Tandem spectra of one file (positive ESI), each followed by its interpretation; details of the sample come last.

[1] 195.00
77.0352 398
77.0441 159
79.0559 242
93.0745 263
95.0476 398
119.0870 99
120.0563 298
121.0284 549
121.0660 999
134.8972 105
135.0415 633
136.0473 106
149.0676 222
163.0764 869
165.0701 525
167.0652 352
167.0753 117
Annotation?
Likely inorganic or metal-containing ion. This scan alone may not settle the call. (p = 0.78). Eluted at 19.4 min.

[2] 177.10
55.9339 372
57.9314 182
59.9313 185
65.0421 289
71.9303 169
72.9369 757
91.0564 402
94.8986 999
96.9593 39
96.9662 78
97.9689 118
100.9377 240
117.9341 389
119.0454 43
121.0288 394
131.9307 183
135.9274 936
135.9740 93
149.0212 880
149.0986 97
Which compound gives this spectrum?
Likely inorganic or metal-containing ion. This scan alone may not settle the call. (p = 0.78). Eluted at 19.4 min.

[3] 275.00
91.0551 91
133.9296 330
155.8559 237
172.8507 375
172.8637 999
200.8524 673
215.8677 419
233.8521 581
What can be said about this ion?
Likely inorganic or metal-containing ion. This scan alone may not settle the call. (p = 0.78). Eluted at 19.4 min.

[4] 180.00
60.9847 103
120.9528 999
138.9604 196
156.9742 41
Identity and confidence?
Likely inorganic or metal-containing ion. (p = 0.80). Eluted at 19.4 min.

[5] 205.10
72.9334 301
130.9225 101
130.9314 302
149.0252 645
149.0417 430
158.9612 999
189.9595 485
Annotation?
Likely inorganic or metal-containing ion. This scan alone may not settle the call. (p = 0.78). Eluted at 19.4 min.

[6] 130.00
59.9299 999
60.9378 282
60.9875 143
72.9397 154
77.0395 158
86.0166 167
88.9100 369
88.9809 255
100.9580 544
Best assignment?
Likely inorganic or metal-containing ion. (p = 0.80). Eluted at 19.4 min.

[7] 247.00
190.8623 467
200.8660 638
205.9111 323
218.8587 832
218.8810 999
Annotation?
Likely inorganic or metal-containing ion. This scan alone may not settle the call. (p = 0.78). Eluted at 19.4 min.

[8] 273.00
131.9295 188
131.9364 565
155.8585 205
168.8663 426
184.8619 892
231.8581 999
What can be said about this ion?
Likely inorganic or metal-containing ion. This scan alone may not settle the call. (p = 0.78). Eluted at 19.4 min.

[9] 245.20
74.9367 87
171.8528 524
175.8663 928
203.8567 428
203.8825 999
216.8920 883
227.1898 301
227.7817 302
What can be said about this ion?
Likely inorganic or metal-containing ion. This scan alone may not settle the call. (p = 0.78). Eluted at 19.4 min.

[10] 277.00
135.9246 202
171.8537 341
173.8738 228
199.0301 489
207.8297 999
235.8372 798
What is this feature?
Likely inorganic or metal-containing ion. (p = 0.80). Eluted at 19.4 min.

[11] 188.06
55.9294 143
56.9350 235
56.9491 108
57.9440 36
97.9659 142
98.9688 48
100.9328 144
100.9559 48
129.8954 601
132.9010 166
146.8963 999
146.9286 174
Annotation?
Likely inorganic or metal-containing ion. (p = 0.80). Eluted at 19.4 min.

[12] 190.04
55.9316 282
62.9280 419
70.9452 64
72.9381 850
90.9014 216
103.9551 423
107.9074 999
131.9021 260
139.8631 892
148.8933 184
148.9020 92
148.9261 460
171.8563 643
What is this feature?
Likely inorganic or metal-containing ion. (p = 0.80). Eluted at 19.4 min.

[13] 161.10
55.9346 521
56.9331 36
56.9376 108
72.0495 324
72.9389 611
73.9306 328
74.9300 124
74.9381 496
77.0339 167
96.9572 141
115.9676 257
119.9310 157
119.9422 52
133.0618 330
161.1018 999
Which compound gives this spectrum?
Likely inorganic or metal-containing ion. This scan alone may not settle the call. (p = 0.78). Eluted at 19.4 min.

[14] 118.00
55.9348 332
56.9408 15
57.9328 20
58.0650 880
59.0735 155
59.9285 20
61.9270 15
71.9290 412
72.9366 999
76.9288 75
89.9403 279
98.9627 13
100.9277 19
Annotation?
Likely inorganic or metal-containing ion. (p = 0.80). Eluted at 19.4 min.

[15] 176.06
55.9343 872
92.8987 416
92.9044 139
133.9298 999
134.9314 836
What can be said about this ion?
Likely inorganic or metal-containing ion. This scan alone may not settle the call. (p = 0.78). Eluted at 19.4 min.

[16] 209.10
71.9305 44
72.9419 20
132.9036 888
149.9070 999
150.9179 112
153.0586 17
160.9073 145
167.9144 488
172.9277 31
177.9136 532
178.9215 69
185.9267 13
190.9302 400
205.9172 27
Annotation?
Likely inorganic or metal-containing ion. (p = 0.80). Eluted at 19.4 min.

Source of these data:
Acquired on: ABI Sciex 5600 TripleTOF
Sample: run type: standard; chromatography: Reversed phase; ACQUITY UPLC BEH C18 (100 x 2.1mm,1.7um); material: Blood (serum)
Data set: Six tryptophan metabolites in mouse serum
